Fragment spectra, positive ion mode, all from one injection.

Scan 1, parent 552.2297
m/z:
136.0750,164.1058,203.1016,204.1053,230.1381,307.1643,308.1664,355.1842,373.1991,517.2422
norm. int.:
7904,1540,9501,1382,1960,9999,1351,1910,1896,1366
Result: [M+H]+ of C24H33N5O10; a weak lead is CC(NC(=O)C(N)CC(=O)O)C(=O)NC(Cc1ccc(O)cc1)C(=O)N1CCCC1C(=O)NC(CO)C(=O)O or something close to it. Class: Polypeptides. Elutes at 1.1 min.
Chance of each structure for C24H33N5O10 [M+H]+: CC(NC(=O)C(N)CC(=O)O)C(=O)NC(Cc1ccc(O)cc1)C(=O)N1CCCC1C(=O)NC(CO)C(=O)O 15%; something else 85%
Peaks: 355.1842 C17H27N2O6+; 307.1643 C16H23N2O4+; 203.1016 C8H15N2O4+; 164.1058 C10H14NO+; 136.0750 C8H10NO+

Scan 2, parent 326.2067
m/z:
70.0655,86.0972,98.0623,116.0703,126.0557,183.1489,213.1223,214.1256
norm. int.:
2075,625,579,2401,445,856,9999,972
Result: [M+H]+ of C16H27N3O4; a weak lead is Ile-Pro-Pro, CCC(C)C(N)C(=O)N1CCCC1C(=O)N1CCCC1C(=O)O or something close to it. Class: Polypeptides. Elutes at 1.2 min.
Chance of each structure for C16H27N3O4 [M+H]+: Ile-Pro-Pro, CCC(C)C(N)C(=O)N1CCCC1C(=O)N1CCCC1C(=O)O 34%; Leu-Pro-Pro, CC(C)CC(N)C(=O)N1CCCC1C(=O)N1CCCC1C(=O)O 30%; something else 36%
Peaks: 213.1223 C10H17N2O3+; 183.1489 C10H19N2O+; 126.0557 C6H8NO2+; 116.0703 C5H10NO2+; 86.0972 C5H12N+; 70.0655 C4H8N+

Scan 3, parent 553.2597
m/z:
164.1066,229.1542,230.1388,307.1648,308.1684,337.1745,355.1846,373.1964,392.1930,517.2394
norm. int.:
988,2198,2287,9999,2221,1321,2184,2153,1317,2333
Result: Tentative composition C23H41N2O13+. Elutes at 1.4 min.
Peaks: 517.2394 C23H37N2O11+ (loss of 2 H2O); 373.1964 C17H29N2O7+; 355.1846 C17H27N2O6+; 230.1388 C11H20NO4+; 229.1542 C11H21N2O3+; 164.1066 C10H14NO+

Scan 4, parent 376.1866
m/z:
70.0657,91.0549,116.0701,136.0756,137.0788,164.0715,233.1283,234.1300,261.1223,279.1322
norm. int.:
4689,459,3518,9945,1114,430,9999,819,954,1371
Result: [M+H]+ of C19H25N3O5; a weak lead is Pro-Tyr-Pro, O=C(NC(Cc1ccc(O)cc1)C(=O)N1CCCC1C(=O)O)C1CCCN1 or something close to it. Class: Polypeptides. Elutes at 1.4 min.
Chance of each structure for C19H25N3O5 [M+H]+: Pro-Tyr-Pro, O=C(NC(Cc1ccc(O)cc1)C(=O)N1CCCC1C(=O)O)C1CCCN1 63%; Tyr-Pro-Pro, NC(Cc1ccc(O)cc1)C(=O)N1CCCC1C(=O)N1CCCC1C(=O)O 8%; something else 29%
Peaks: 279.1322 C14H19N2O4+ (loss of C5H7NO); 261.1223 C14H17N2O3+; 233.1283 C13H17N2O2+; 136.0756 C8H10NO+; 116.0701 C5H10NO2+; 91.0549 C7H7+; 70.0657 C4H8N+

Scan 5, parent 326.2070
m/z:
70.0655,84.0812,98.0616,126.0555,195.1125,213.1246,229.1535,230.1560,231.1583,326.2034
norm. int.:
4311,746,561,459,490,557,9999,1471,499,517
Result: [M+H]+ of C16H27N3O4; a weak lead is Pro-Pro-Ile, CCC(C)C(NC(=O)C1CCCN1C(=O)C1CCCN1)C(=O)O or something close to it. Class: Polypeptides. Elutes at 1.9 min.
Chance of each structure for C16H27N3O4 [M+H]+: Pro-Pro-Ile, CCC(C)C(NC(=O)C1CCCN1C(=O)C1CCCN1)C(=O)O 9%; Pro-Pro-Leu, CC(C)CC(NC(=O)C1CCCN1C(=O)C1CCCN1)C(=O)O 8%; something else 83%
Peaks: 326.2034 C16H28N3O4+ (precursor); 229.1535 C11H21N2O3+ (loss of C5H7NO); 195.1125 C10H15N2O2+; 126.0555 C6H8NO2+; 84.0812 C5H10N+; 70.0655 C4H8N+

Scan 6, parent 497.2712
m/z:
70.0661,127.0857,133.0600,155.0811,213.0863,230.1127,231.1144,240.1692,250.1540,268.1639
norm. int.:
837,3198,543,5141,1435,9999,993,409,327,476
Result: [M+H]+ of C22H36N6O7; a weak lead is CCC(C)C(NC(=O)C1CCCN1C(=O)CN)C(=O)N1CCCC1C(=O)NC(CC(N)=O)C(=O)O or something close to it. Class: Polypeptides. Elutes at 2.4 min.
Chance of each structure for C22H36N6O7 [M+H]+: CCC(C)C(NC(=O)C1CCCN1C(=O)CN)C(=O)N1CCCC1C(=O)NC(CC(N)=O)C(=O)O 30%; CC(C)CC(NC(=O)C1CCCN1C(=O)CN)C(=O)N1CCCC1C(=O)NC(CC(N)=O)C(=O)O (in silico) 10%; something else 60%
Peaks: 268.1639 C13H22N3O3+; 240.1692 C12H22N3O2+; 230.1127 C9H16N3O4+; 155.0811 C7H11N2O2+; 133.0600 C4H9N2O3+; 127.0857 C6H11N2O+; 70.0661 C4H8N+

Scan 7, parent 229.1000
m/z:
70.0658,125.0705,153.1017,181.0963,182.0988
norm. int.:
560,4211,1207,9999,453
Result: [M+H]+ of C10H16N2O2S; a weak lead is cyclo(methionylpropyl), CSCCC1NC(=O)C2CCCN2C1=O or something close to it. Elutes at 2.4 min.
Chance of each structure for C10H16N2O2S [M+H]+: cyclo(methionylpropyl), CSCCC1NC(=O)C2CCCN2C1=O 60%; something else 40%
Peaks: 181.0963 C9H13N2O2+ (loss of CH4S); 153.1017 C8H13N2O+ (loss of C2H4OS); 125.0705 C6H9N2O+; 70.0658 C4H8N+

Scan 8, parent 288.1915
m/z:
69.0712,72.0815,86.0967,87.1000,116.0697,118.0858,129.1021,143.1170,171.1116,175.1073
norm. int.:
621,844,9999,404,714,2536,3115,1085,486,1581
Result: [M+H]+ of C13H25N3O4; a weak lead is Ile-Gly-Val, CCC(C)C(N)C(=O)NCC(=O)NC(C(=O)O)C(C)C or something close to it. Class: Polypeptides. Elutes at 2.4 min.
Chance of each structure for C13H25N3O4 [M+H]+: Ile-Gly-Val, CCC(C)C(N)C(=O)NCC(=O)NC(C(=O)O)C(C)C 57%; Leu-Gly-Val, CC(C)CC(N)C(=O)NCC(=O)NC(C(=O)O)C(C)C 6%; something else 37%
Peaks: 175.1073 C7H15N2O3+; 171.1116 C8H15N2O2+; 143.1170 C7H15N2O+; 129.1021 C6H13N2O+; 118.0858 C5H12NO2+; 116.0697 C5H10NO2+; 86.0967 C5H12N+; 72.0815 C4H10N+

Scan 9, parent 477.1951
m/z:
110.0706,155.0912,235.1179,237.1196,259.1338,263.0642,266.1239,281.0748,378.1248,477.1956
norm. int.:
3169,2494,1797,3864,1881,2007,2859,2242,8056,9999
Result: Likely formula C20H30N4O8 ([M+Na]+, ion C20H30N4NaO8+). Elutes at 2.5 min.
Chance of each structure for C20H30N4O8 [M+Na]+: CC(C)C(NC(=O)C1CCCN1C(=O)C(CCC(=O)O)NC(=O)C1CCC(=O)N1)C(=O)O (in silico) 13%; something else 87%
Peaks: 477.1956 C20H30N4NaO8+ (precursor); 378.1248 C15H21N3NaO7+ (loss of C5H9NO); 259.1338 C16H19O3+; 110.0706 C5H8N3+

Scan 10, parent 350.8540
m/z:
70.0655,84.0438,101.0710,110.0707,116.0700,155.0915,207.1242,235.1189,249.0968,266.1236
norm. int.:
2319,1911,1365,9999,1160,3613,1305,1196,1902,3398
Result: Low-mass fragments fit 116.0700 C5H10NO2+, 101.0710 C4H9N2O+, 84.0438 C4H6NO+, 70.0655 C4H8N+. Elutes at 2.5 min.

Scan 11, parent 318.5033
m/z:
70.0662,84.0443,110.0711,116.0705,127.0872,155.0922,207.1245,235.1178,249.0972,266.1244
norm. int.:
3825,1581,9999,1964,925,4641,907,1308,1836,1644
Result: Low-mass fragments fit 116.0705 C5H10NO2+, 84.0443 C4H6NO+, 70.0662 C4H8N+. Elutes at 2.5 min.

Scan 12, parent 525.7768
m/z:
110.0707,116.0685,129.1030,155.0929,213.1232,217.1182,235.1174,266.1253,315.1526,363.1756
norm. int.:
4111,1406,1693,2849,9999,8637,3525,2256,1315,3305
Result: Low-mass fragments fit 129.1030 C6H13N2O+. Elutes at 2.5 min.

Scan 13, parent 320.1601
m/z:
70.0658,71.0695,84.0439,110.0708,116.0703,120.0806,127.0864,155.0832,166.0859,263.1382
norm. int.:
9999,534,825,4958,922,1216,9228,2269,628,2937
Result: Likely Gly-Pro-Phe, NCC(=O)N1CCCC1C(=O)NC(Cc1ccccc1)C(=O)O or a close isomer (C16H21N3O4, [M+H]+). Class: Polypeptides. Elutes at 2.5 min.
Chance of each structure for C16H21N3O4 [M+H]+: Gly-Pro-Phe, NCC(=O)N1CCCC1C(=O)NC(Cc1ccccc1)C(=O)O 76%; something else 24%
Peaks: 263.1382 C14H19N2O3+ (loss of C2H3NO); 166.0859 C9H12NO2+; 127.0864 C6H11N2O+; 120.0806 C8H10N+; 116.0703 C5H10NO2+; 110.0708 C5H8N3+; 84.0439 C4H6NO+; 70.0658 C4H8N+

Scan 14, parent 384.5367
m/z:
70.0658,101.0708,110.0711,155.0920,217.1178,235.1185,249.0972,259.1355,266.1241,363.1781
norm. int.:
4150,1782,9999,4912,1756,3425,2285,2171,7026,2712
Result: Low-mass fragments fit 101.0708 C4H9N2O+, 70.0658 C4H8N+. Elutes at 2.5 min.

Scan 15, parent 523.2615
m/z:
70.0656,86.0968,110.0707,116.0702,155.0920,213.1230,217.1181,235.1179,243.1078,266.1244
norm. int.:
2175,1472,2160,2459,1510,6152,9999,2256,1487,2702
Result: Low-mass fragments fit 116.0702 C5H10NO2+, 86.0968 C5H12N+, 70.0656 C4H8N+. Elutes at 2.5 min.

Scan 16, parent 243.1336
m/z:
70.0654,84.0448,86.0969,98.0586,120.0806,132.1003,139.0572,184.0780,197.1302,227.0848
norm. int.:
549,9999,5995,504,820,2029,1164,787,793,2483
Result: Composition C11H19N2O4+; not identified further. Class: Carboxylic acids and derivatives. A better scan would help confirm this. Elutes at 2.6 min.
Peaks: 132.1003 C6H14NO2+; 120.0806 C8H10N+; 98.0586 C5H8NO+; 86.0969 C5H12N+; 84.0448 C4H6NO+; 70.0654 C4H8N+

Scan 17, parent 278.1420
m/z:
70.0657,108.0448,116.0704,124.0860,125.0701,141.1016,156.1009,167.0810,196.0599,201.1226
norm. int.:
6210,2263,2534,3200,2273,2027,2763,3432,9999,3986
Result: Low-mass fragments fit 116.0704 C5H10NO2+, 70.0657 C4H8N+. Elutes at 2.6 min.

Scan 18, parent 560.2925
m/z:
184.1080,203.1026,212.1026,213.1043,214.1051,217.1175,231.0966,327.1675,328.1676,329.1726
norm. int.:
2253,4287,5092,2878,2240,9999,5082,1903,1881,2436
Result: Likely formula C24H41N5O10 ([M+H]+, ion C24H42N5O10+). A better scan would help confirm this. Elutes at 2.7 min.
Peaks: 231.0966 C9H15N2O5+; 217.1175 C9H17N2O4+; 214.1051 C8H14N4O3+•; 212.1026 C9H14N3O3+; 203.1026 C8H15N2O4+; 184.1080 C8H14N3O2+

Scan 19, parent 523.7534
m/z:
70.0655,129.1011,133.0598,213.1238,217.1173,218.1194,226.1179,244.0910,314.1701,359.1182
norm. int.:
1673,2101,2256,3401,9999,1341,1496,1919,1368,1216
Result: Low-mass fragments fit 70.0655 C4H8N+. Elutes at 2.7 min.

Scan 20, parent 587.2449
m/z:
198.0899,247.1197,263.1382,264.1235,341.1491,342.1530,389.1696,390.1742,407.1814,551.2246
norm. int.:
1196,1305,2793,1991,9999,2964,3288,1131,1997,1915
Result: Tentative composition C26H39N2O13+. Elutes at 2.7 min.
Peaks: 551.2246 C26H35N2O11+ (loss of 2 H2O); 407.1814 C20H27N2O7+; 389.1696 C20H25N2O6+; 264.1235 C14H18NO4+; 263.1382 C14H19N2O3+; 247.1197 C14H17NO3+•; 198.0899 C13H12NO+

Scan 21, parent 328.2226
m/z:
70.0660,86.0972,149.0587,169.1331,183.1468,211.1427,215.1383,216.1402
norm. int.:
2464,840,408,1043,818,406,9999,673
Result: [M+H]+ of C16H29N3O4; a weak lead is CCC(C)C(NC(=O)C1CCCN1C(=O)C(N)C(C)C)C(=O)O or something close to it. Elutes at 2.7 min.
Chance of each structure for C16H29N3O4 [M+H]+: Ile-Pro-Val, CCC(C)C(N)C(=O)N1CCCC1C(=O)NC(C(=O)O)C(C)C 28%; Leu-Pro-Val, CC(C)CC(N)C(=O)N1CCCC1C(=O)NC(C(=O)O)C(C)C 10%; CCC(C)C(NC(=O)C1CCCN1C(=O)C(N)C(C)C)C(=O)O 3%; something else 59%
Peaks: 215.1383 C10H19N2O3+; 211.1427 C11H19N2O2+; 169.1331 C9H17N2O+; 149.0587 C9H9O2+; 86.0972 C5H12N+; 70.0660 C4H8N+

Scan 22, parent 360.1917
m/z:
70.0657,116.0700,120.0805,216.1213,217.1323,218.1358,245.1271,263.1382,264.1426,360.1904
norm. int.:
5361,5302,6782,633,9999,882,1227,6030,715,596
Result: [M+H]+ of C19H25N3O4; a weak lead is Pro-Phe-Pro, O=C(NC(Cc1ccccc1)C(=O)N1CCCC1C(=O)O)C1CCCN1 or something close to it. Class: Polypeptides. Elutes at 2.8 min.
Chance of each structure for C19H25N3O4 [M+H]+: Pro-Phe-Pro, O=C(NC(Cc1ccccc1)C(=O)N1CCCC1C(=O)O)C1CCCN1 56%; Phe-Pro-Pro, NC(Cc1ccccc1)C(=O)N1CCCC1C(=O)N1CCCC1C(=O)O 8%; something else 36%
Peaks: 360.1904 C19H26N3O4+ (precursor); 263.1382 C14H19N2O3+ (loss of C5H7NO); 245.1271 C14H17N2O2+; 217.1323 C13H17N2O+; 216.1213 C10H18NO4+; 120.0805 C8H10N+; 116.0700 C5H10NO2+; 70.0657 C4H8N+

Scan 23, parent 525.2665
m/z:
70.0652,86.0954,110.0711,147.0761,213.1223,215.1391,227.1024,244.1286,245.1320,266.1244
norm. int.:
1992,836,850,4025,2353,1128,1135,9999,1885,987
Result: Tentative composition C23H37N6O8+. Elutes at 2.8 min.
Peaks: 244.1286 C10H18N3O4+; 215.1391 C10H19N2O3+; 213.1223 C10H17N2O3+; 147.0761 C5H11N2O3+; 110.0711 C5H8N3+; 86.0954 C5H12N+; 70.0652 C4H8N+

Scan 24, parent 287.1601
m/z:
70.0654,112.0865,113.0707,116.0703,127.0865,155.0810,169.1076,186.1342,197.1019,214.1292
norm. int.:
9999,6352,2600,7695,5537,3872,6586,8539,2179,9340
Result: Low-mass fragments fit 116.0703 C5H10NO2+, 113.0707 C5H9N2O+, 70.0654 C4H8N+. Elutes at 2.8 min.

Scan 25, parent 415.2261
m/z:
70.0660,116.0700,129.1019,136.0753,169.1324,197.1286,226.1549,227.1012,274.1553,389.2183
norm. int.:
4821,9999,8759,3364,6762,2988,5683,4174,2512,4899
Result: Low-mass fragments fit 116.0700 C5H10NO2+, 70.0660 C4H8N+. Elutes at 2.8 min.

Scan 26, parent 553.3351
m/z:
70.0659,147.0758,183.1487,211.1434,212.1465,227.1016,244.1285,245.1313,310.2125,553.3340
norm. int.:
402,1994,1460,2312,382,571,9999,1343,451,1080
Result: [M+H]+ of C26H44N6O7; a weak lead is CC(C)CC(N)C(=O)N1CCCC1C(=O)NC(C(=O)N1CCCC1C(=O)NC(CCC(N)=O)C(=O)O)C(C)C or something close to it. Elutes at 2.9 min.
Chance of each structure for C26H44N6O7 [M+H]+: CC(C)CC(N)C(=O)N1CCCC1C(=O)NC(C(=O)N1CCCC1C(=O)NC(CCC(N)=O)C(=O)O)C(C)C 54%; CCC(C)C(N)C(=O)N1CCCC1C(=O)NC(C(=O)N1CCCC1C(=O)NC(CCC(N)=O)C(=O)O)C(C)C (in silico) 7%; something else 39%
Peaks: 553.3340 C26H45N6O7+ (precursor); 310.2125 C16H28N3O3+; 244.1285 C10H18N3O4+; 211.1434 C11H19N2O2+; 183.1487 C10H19N2O+; 147.0758 C5H11N2O3+; 70.0659 C4H8N+

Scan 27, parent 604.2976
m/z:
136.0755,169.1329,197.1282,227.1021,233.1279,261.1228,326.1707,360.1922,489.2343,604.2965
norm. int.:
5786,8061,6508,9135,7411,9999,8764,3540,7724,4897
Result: Likely beta-casochemotide-1, CC(C)C(NC(=O)C1CCCN1C(=O)C(N)Cc1ccc(O)cc1)C(=O)NC(CCC(=O)O)C(=O)N1CCCC1C(=O)O or a close isomer (C29H41N5O9, [M+H]+). Class: Polypeptides. Elutes at 2.9 min.
Chance of each structure for C29H41N5O9 [M+H]+: beta-casochemotide-1, CC(C)C(NC(=O)C1CCCN1C(=O)C(N)Cc1ccc(O)cc1)C(=O)NC(CCC(=O)O)C(=O)N1CCCC1C(=O)O 74%; something else 26%
Peaks: 604.2965 C29H42N5O9+ (precursor); 489.2343 C24H33N4O7+; 326.1707 C15H24N3O5+; 261.1228 C14H17N2O3+; 233.1279 C13H17N2O2+; 227.1021 C10H15N2O4+; 197.1282 C10H17N2O2+; 169.1329 C9H17N2O+; 136.0755 C8H10NO+

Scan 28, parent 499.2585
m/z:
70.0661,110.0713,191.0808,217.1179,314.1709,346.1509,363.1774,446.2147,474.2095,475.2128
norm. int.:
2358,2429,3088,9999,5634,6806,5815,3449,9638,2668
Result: Low-mass fragments fit 70.0661 C4H8N+. Elutes at 2.9 min.

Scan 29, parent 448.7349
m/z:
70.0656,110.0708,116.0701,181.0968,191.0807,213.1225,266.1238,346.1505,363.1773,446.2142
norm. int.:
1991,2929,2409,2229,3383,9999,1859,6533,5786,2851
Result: Low-mass fragments fit 116.0701 C5H10NO2+, 70.0656 C4H8N+. Elutes at 2.9 min.

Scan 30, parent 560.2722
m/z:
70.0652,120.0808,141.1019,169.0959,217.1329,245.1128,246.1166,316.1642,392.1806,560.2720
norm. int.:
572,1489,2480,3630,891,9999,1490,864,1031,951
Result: Likely CC(N)C(=O)N1CCCC1C(=O)NC(Cc1ccccc1)C(=O)N1CCCC1C(=O)NC(CCC(=O)O)C(=O)O or a close isomer (C27H37N5O8, [M+H]+). Class: Polypeptides. Elutes at 3.0 min.
Chance of each structure for C27H37N5O8 [M+H]+: CC(N)C(=O)N1CCCC1C(=O)NC(Cc1ccccc1)C(=O)N1CCCC1C(=O)NC(CCC(=O)O)C(=O)O 78%; something else 22%
Peaks: 560.2720 C27H38N5O8+ (precursor); 392.1806 C19H26N3O6+; 316.1642 C17H22N3O3+; 245.1128 C10H17N2O5+; 217.1329 C13H17N2O+; 169.0959 C8H13N2O2+; 141.1019 C7H13N2O+; 120.0808 C8H10N+; 70.0652 C4H8N+

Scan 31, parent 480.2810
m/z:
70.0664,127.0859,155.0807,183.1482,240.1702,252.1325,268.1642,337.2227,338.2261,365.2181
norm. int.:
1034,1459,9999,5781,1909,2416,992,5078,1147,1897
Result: [M+H]+ of C23H37N5O6; a weak lead is CCC(C)C(NC(=O)C1CCCN1C(=O)CNC(=O)C1CCCN1)C(=O)N1CCCC1C(=O)O or something close to it. Class: Polypeptides. Elutes at 3.0 min.
Chance of each structure for C23H37N5O6 [M+H]+: CCC(C)C(NC(=O)C1CCCN1C(=O)CNC(=O)C1CCCN1)C(=O)N1CCCC1C(=O)O 56%; CC(C)CC(NC(=O)C1CCCN1C(=O)CNC(=O)C1CCCN1)C(=O)N1CCCC1C(=O)O (in silico) 3%; something else 41%
Peaks: 365.2181 C18H29N4O4+; 337.2227 C17H29N4O3+; 268.1642 C13H22N3O3+; 252.1325 C12H18N3O3+; 240.1702 C12H22N3O2+; 183.1482 C10H19N2O+; 155.0807 C7H11N2O2+; 127.0859 C6H11N2O+

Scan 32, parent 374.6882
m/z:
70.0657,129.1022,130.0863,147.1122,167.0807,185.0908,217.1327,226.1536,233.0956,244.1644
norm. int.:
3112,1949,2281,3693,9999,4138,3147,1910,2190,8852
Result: Low-mass fragments fit 70.0657 C4H8N+. Elutes at 3.0 min.

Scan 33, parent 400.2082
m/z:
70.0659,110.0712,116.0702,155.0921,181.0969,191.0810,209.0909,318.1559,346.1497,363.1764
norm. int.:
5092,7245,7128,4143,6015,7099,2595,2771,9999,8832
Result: Low-mass fragments fit 116.0702 C5H10NO2+, 70.0659 C4H8N+. Elutes at 3.0 min.

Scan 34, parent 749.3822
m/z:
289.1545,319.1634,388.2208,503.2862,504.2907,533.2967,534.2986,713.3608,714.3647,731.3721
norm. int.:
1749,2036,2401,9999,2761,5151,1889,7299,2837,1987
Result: Precursor loses H2O to 731.3721, 2 H2O to 713.3608. Elutes at 3.1 min.

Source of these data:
Species: Homo sapiens
Acquired on: maXis
Sample metadata: material: milk feed; method: C18 RP-UHPLC, positive mode, Bruker maXis; clinical group: preterm infant
Data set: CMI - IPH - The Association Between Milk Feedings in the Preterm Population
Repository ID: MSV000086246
